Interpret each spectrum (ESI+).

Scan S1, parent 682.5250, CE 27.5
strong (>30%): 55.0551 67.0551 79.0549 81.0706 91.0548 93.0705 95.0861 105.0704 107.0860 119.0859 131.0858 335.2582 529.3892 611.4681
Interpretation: Low-mass fragments fit 131.0858 C10H11+, 119.0859 C9H11+, 107.0860 C8H11+, 105.0704 C8H9+, 95.0861 C7H11+, 93.0705 C7H9+, 91.0548 C7H7+, 81.0706 C6H9+, 79.0549 C6H7+. Often a marker: 91.0548 (benzyl or tropylium); isomers are possible.

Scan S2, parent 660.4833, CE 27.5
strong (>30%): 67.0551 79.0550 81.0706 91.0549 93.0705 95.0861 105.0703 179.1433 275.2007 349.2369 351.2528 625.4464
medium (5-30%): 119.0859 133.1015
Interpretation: Tentative composition C39H66NO7+. (p = 0.69).
Fragment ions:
67.0551 = C5H7+
79.0550 = C6H7+
81.0706 = C6H9+
91.0549 = C7H7+
93.0705 = C7H9+
95.0861 = C7H11+
105.0703 = C8H9+
119.0859 = C9H11+
133.1015 = C10H13+
179.1433 = C12H19O+
275.2007 = C18H27O2+
349.2369 = C21H33O4+
351.2528 = C21H35O4+
625.4464 = C39H61O6+ loss of H2O + NH3

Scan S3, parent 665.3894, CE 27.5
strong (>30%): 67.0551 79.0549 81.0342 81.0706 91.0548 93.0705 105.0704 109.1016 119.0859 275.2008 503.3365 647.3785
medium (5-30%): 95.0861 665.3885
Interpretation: Tentative composition C36H57O11+. (p = 0.81).
Fragment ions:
67.0551 = C5H7+
79.0549 = C6H7+
81.0342 = C5H5O+
81.0706 = C6H9+
91.0548 = C7H7+
93.0705 = C7H9+
95.0861 = C7H11+
105.0704 = C8H9+
109.1016 = C8H13+
119.0859 = C9H11+
275.2008 = C18H27O2+
503.3365 = C30H47O6+
647.3785 = C36H55O10+ loss of H2O
665.3885 = C36H57O11+ precursor

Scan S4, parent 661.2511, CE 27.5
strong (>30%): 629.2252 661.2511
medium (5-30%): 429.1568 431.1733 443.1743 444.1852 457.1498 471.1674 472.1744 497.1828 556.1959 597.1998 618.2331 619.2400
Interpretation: Precursor loses CH4O to 629.2252, C2H2O to 619.2400.

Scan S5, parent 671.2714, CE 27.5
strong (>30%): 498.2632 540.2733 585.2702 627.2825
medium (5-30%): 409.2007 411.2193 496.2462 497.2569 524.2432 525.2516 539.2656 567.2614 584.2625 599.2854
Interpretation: Tentative composition C36H39N4O9+. (p = 0.69).
Fragment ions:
409.2007 = C25H29O5+
411.2193 = C26H27N4O+
496.2462 = C27H34N3O6+
524.2432 = C33H34NO5+
525.2516 = C31H33N4O4+
540.2733 = C32H36N4O4+•
585.2702 = C33H37N4O6+ loss of C3H2O3
599.2854 = C34H39N4O6+ loss of C2O3
627.2825 = C35H39N4O7+ loss of CO2

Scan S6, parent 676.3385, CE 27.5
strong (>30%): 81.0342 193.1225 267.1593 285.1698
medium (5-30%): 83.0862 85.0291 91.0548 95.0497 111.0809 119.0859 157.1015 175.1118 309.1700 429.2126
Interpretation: Low-mass fragments fit 157.1015 C12H13+, 119.0859 C9H11+, 111.0809 C7H11O+, 95.0497 C6H7O+, 91.0548 C7H7+, 85.0291 C4H5O2+, 83.0862 C6H11+, 81.0342 C5H5O+.

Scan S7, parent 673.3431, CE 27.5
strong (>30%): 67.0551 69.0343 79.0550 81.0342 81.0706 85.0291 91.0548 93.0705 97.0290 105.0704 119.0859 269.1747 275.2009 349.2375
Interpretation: Tentative composition C33H53O14+. (p = 0.81).
Fragment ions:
67.0551 = C5H7+
69.0343 = C4H5O+
79.0550 = C6H7+
81.0342 = C5H5O+
81.0706 = C6H9+
85.0291 = C4H5O2+
91.0548 = C7H7+
93.0705 = C7H9+
97.0290 = C5H5O2+
105.0704 = C8H9+
119.0859 = C9H11+
269.1747 = C15H25O4+
275.2009 = C18H27O2+
349.2375 = C21H33O4+

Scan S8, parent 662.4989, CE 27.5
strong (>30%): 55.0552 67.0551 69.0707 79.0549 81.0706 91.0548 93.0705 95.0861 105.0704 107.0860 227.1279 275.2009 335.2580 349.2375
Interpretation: Tentative composition C39H68NO7+. (p = 0.59).
Fragment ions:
55.0552 = C4H7+
67.0551 = C5H7+
69.0707 = C5H9+
79.0549 = C6H7+
81.0706 = C6H9+
91.0548 = C7H7+
93.0705 = C7H9+
95.0861 = C7H11+
105.0704 = C8H9+
107.0860 = C8H11+
227.1279 = C12H19O4+
275.2009 = C18H27O2+
335.2580 = C21H35O3+
349.2375 = C21H33O4+

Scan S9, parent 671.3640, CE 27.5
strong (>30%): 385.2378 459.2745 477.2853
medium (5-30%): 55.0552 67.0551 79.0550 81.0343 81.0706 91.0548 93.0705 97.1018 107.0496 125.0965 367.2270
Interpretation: Ion C34H55O13+, likely [M+H]+ of C34H54O13; structure open. (p = 0.76).
Fragment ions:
55.0552 = C4H7+
67.0551 = C5H7+
79.0550 = C6H7+
81.0343 = C5H5O+
81.0706 = C6H9+
91.0548 = C7H7+
93.0705 = C7H9+
97.1018 = C7H13+
107.0496 = C7H7O+
125.0965 = C8H13O+
367.2270 = C24H31O3+
385.2378 = C24H33O4+
459.2745 = C27H39O6+
477.2853 = C27H41O7+

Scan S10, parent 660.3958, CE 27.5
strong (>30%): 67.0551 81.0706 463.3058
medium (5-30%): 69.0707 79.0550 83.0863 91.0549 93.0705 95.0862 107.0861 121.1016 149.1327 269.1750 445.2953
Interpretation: Ion C33H58NO12+, likely [M+NH4]+ of C33H54O12; structure open. (p = 0.81).
Fragment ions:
67.0551 = C5H7+
69.0707 = C5H9+
79.0550 = C6H7+
81.0706 = C6H9+
83.0863 = C6H11+
91.0549 = C7H7+
93.0705 = C7H9+
95.0862 = C7H11+
107.0861 = C8H11+
121.1016 = C9H13+
149.1327 = C11H17+
269.1750 = C15H25O4+
463.3058 = C27H43O6+

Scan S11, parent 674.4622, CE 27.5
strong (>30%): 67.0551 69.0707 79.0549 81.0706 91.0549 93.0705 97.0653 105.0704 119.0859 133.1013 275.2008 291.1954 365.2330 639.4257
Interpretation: Tentative composition C39H64NO8+. (p = 0.59).
Fragment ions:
67.0551 = C5H7+
69.0707 = C5H9+
79.0549 = C6H7+
81.0706 = C6H9+
91.0549 = C7H7+
93.0705 = C7H9+
97.0653 = C6H9O+
105.0704 = C8H9+
119.0859 = C9H11+
133.1013 = C10H13+
275.2008 = C18H27O2+
291.1954 = C18H27O3+
365.2330 = C21H33O5+
639.4257 = C39H59O7+ loss of H2O + NH3

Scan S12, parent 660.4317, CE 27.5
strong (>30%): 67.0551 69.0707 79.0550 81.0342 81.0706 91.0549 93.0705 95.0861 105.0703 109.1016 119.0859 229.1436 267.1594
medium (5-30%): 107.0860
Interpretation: Low-mass fragments fit 119.0859 C9H11+, 109.1016 C8H13+, 107.0860 C8H11+, 105.0703 C8H9+, 95.0861 C7H11+, 93.0705 C7H9+, 91.0549 C7H7+, 81.0706 C6H9+, 81.0342 C5H5O+. Often a marker: 91.0549 (benzyl or tropylium); isomers are possible.

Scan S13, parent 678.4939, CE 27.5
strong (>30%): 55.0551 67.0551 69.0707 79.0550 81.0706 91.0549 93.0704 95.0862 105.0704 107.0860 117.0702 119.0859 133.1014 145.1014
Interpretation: Low-mass fragments fit 145.1014 C11H13+, 133.1014 C10H13+, 119.0859 C9H11+, 117.0702 C9H9+, 107.0860 C8H11+, 105.0704 C8H9+, 95.0862 C7H11+, 93.0704 C7H9+, 91.0549 C7H7+, 81.0706 C6H9+, 79.0550 C6H7+. Often a marker: 91.0549 (benzyl or tropylium); isomers are possible.

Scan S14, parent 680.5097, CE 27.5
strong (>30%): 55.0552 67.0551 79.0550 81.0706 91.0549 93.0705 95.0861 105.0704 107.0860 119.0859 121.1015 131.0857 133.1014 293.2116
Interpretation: Tentative composition C39H70NO8+.
Fragment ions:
55.0552 = C4H7+
67.0551 = C5H7+
79.0550 = C6H7+
81.0706 = C6H9+
91.0549 = C7H7+
93.0705 = C7H9+
95.0861 = C7H11+
105.0704 = C8H9+
107.0860 = C8H11+
119.0859 = C9H11+
121.1015 = C9H13+
131.0857 = C10H11+
133.1014 = C10H13+
293.2116 = C18H29O3+

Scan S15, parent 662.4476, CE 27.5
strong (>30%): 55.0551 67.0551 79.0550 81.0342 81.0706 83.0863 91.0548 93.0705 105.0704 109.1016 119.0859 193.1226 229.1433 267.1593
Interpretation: Low-mass fragments fit 119.0859 C9H11+, 109.1016 C8H13+, 105.0704 C8H9+, 93.0705 C7H9+, 91.0548 C7H7+, 83.0863 C6H11+, 81.0706 C6H9+, 81.0342 C5H5O+. Often a marker: 91.0548 (benzyl or tropylium); isomers are possible.

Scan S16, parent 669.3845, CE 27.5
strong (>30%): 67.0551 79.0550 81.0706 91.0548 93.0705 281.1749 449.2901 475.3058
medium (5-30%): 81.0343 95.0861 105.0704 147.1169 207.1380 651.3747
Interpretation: Tentative composition C35H57O12+. (p = 0.84).
Fragment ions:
67.0551 = C5H7+
79.0550 = C6H7+
81.0343 = C5H5O+
81.0706 = C6H9+
91.0548 = C7H7+
93.0705 = C7H9+
95.0861 = C7H11+
105.0704 = C8H9+
147.1169 = C11H15+
207.1380 = C13H19O2+
281.1749 = C16H25O4+
449.2901 = C26H41O6+
475.3058 = C28H43O6+
651.3747 = C35H55O11+ loss of H2O

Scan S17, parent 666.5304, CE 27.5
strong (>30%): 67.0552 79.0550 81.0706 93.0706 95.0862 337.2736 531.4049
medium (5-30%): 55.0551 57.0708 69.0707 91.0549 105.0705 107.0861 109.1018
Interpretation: Low-mass fragments fit 109.1018 C8H13+, 107.0861 C8H11+, 105.0705 C8H9+, 95.0862 C7H11+, 93.0706 C7H9+, 91.0549 C7H7+, 81.0706 C6H9+. Often a marker: 91.0549 (benzyl or tropylium); isomers are possible.

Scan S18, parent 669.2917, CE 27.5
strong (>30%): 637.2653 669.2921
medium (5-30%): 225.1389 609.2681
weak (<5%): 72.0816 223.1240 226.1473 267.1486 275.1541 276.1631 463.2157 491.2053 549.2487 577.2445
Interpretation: Precursor loses CH4O to 637.2653.

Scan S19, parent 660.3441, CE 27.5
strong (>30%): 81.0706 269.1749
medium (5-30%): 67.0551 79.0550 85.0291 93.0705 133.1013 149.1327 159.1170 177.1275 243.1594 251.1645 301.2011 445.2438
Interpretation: Low-mass fragments fit 159.1170 C12H15+, 149.1327 C11H17+, 133.1013 C10H13+, 93.0705 C7H9+, 85.0291 C4H5O2+.

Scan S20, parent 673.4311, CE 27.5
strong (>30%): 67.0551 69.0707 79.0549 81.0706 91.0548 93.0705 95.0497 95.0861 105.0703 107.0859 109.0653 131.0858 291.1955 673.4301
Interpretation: Tentative composition C39H61O9+. (p = 0.81).
Fragment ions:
67.0551 = C5H7+
69.0707 = C5H9+
79.0549 = C6H7+
81.0706 = C6H9+
91.0548 = C7H7+
93.0705 = C7H9+
95.0497 = C6H7O+
95.0861 = C7H11+
105.0703 = C8H9+
107.0859 = C8H11+
109.0653 = C7H9O+
131.0858 = C10H11+
291.1955 = C18H27O3+
673.4301 = C39H61O9+ precursor

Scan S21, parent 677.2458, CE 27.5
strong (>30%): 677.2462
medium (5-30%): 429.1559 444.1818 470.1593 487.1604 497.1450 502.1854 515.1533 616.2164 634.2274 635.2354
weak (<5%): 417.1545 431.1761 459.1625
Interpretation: Precursor loses C2H2O to 635.2354. Tentative formulas, best first: C34H37N4O11+, score 0.21.

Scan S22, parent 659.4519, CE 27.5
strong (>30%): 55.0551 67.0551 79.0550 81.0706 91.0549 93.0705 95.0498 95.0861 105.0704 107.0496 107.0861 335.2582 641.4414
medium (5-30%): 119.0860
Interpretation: Ion C39H63O8+, likely [M+H]+ of C39H62O8; structure open. (p = 0.77).
Fragment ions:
55.0551 = C4H7+
67.0551 = C5H7+
79.0550 = C6H7+
81.0706 = C6H9+
91.0549 = C7H7+
93.0705 = C7H9+
95.0498 = C6H7O+
95.0861 = C7H11+
105.0704 = C8H9+
107.0496 = C7H7O+
107.0861 = C8H11+
119.0860 = C9H11+
335.2582 = C21H35O3+
641.4414 = C39H61O7+ loss of H2O

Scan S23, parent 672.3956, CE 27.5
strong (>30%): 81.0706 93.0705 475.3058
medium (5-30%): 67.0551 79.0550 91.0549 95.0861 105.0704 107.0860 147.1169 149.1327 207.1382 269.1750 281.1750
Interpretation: Ion C34H58NO12+, likely [M+NH4]+ of C34H54O12; structure open. (p = 0.87).
Fragment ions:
67.0551 = C5H7+
79.0550 = C6H7+
81.0706 = C6H9+
91.0549 = C7H7+
93.0705 = C7H9+
95.0861 = C7H11+
105.0704 = C8H9+
107.0860 = C8H11+
147.1169 = C11H15+
149.1327 = C11H17+
207.1382 = C13H19O2+
269.1750 = C15H25O4+
281.1750 = C16H25O4+
475.3058 = C28H43O6+

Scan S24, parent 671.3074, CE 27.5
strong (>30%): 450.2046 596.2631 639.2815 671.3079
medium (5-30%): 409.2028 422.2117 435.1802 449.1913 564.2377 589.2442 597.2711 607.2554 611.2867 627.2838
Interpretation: Ion C37H43N4O8+, likely [M+H]+ of C37H42N4O8; structure open. Class: Tetrapyrroles and derivatives. (p = 0.79).
Candidates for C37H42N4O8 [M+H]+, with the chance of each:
CCc1c(C(=O)OC)c2[nH]c1cc1nc(cc3[nH]c(cc4nc(c2CC(=O)OC)C(CCC(=O)OC)C4C)c(C)c3C=O)C(=O)C1(C)CC (0.07)
CCC1c2cc3[nH]c(c(C(=O)C(=O)OC)c4nc(cc5[nH]c(cc(n2)C1C)c(C(C)=O)c5C)C(C)C4CCC(=O)OC)c(C(=O)OC)c3C (0.06)
something else (0.87)
Fragment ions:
422.2117 = C29H28NO2+
435.1802 = C26H27O6+
589.2442 = C35H33N4O5+ loss of C2H10O3
596.2631 = C34H36N4O6+•
597.2711 = C34H37N4O6+ loss of C3H6O2
607.2554 = C35H35N4O6+ loss of C2H8O2
611.2867 = C35H39N4O6+ loss of C2H4O2
639.2815 = C36H39N4O7+ loss of CH4O
671.3079 = C37H43N4O8+ precursor

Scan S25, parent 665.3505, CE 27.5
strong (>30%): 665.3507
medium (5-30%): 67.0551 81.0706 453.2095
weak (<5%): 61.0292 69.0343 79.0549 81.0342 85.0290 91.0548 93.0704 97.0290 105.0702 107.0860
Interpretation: Ion C33H54NaO12+, likely [M+Na]+ of C33H54O12; structure open. (p = 0.77).
Fragment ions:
61.0292 = C2H5O2+
67.0551 = C5H7+
69.0343 = C4H5O+
79.0549 = C6H7+
81.0342 = C5H5O+
81.0706 = C6H9+
85.0290 = C4H5O2+
91.0548 = C7H7+
93.0704 = C7H9+
97.0290 = C5H5O2+
105.0702 = C8H9+
107.0860 = C8H11+
453.2095 = C21H34NaO9+
665.3507 = C33H54NaO12+ precursor

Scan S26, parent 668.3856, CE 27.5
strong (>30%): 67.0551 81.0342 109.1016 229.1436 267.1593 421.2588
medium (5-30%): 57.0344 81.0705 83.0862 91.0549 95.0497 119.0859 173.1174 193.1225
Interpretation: Ion C31H58NO14+, likely [M+NH4]+ of C31H54O14; structure open. (p = 0.76).
Fragment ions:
57.0344 = C3H5O+
67.0551 = C5H7+
81.0342 = C5H5O+
81.0705 = C6H9+
83.0862 = C6H11+
91.0549 = C7H7+
95.0497 = C6H7O+
109.1016 = C8H13+
119.0859 = C9H11+
173.1174 = C9H17O3+
193.1225 = C12H17O2+
229.1436 = C12H21O4+
267.1593 = C15H23O4+

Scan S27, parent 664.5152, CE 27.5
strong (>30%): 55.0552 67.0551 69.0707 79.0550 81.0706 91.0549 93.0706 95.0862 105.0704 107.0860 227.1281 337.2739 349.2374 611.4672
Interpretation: Tentative composition C39H70NO7+.
Fragment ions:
55.0552 = C4H7+
67.0551 = C5H7+
69.0707 = C5H9+
79.0550 = C6H7+
81.0706 = C6H9+
91.0549 = C7H7+
93.0706 = C7H9+
95.0862 = C7H11+
105.0704 = C8H9+
107.0860 = C8H11+
227.1281 = C12H19O4+
337.2739 = C21H37O3+
349.2374 = C21H33O4+
611.4672 = C39H63O5+ loss of 2 H2O + NH3

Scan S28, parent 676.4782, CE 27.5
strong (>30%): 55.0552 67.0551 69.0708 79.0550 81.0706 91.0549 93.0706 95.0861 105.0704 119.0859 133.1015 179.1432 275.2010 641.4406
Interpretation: Tentative composition C39H66NO8+. (p = 0.67).
Fragment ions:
55.0552 = C4H7+
67.0551 = C5H7+
69.0708 = C5H9+
79.0550 = C6H7+
81.0706 = C6H9+
91.0549 = C7H7+
93.0706 = C7H9+
95.0861 = C7H11+
105.0704 = C8H9+
119.0859 = C9H11+
133.1015 = C10H13+
179.1432 = C12H19O+
275.2010 = C18H27O2+
641.4406 = C39H61O7+ loss of H2O + NH3

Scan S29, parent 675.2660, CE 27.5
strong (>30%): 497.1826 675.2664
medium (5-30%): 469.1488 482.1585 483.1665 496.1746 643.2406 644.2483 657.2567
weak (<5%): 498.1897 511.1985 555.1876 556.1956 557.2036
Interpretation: Precursor loses H2O to 657.2567, CH4O to 643.2406. Tentative formulas, best first: C35H39N4O10+, score 0.34.

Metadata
Study organism: Robinia pseudoacacia
Instrument: Q Exactive
Title: Reference metabolome of Robinia pseudoacacia, several tissues, redundant spectra removed
